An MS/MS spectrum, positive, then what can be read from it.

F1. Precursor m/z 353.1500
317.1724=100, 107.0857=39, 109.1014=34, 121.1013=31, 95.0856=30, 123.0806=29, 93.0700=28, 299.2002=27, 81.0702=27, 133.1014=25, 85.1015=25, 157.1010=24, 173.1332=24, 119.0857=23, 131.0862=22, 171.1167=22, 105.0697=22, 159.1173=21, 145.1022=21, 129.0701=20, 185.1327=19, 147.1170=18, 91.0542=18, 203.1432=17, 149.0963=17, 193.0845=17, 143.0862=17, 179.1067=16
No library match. Formula: undetermined. Losses from the precursor: HCl to 317.1724. Low-mass fragments fit 173.1332 C13H17+, 171.1167 C13H15+, 159.1173 C12H15+, 157.1010 C12H13+, 149.0963 C10H13O+, 147.1170 C11H15+, 143.0862 C11H11+, 133.1014 C10H13+, 131.0862 C10H11+, 129.0701 C10H9+, 123.0806 C8H11O+, 121.1013 C9H13+, 119.0857 C9H11+, 109.1014 C8H13+, 107.0857 C8H11+, 105.0697 C8H9+, 95.0856 C7H11+, 93.0700 C7H9+, 91.0542 C7H7+, 85.1015 C6H13+, 81.0702 C6H9+. RT 587 s.

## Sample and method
Source: Pseudo-nitzschia delicatissima
Acquired on: Q-Exactive
Preparation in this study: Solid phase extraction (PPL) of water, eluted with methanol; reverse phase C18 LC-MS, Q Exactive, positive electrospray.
Material: culture dissolved organic matter
Extract: filtered (DOM)
Study: Pseudonitzschia Metabolomes
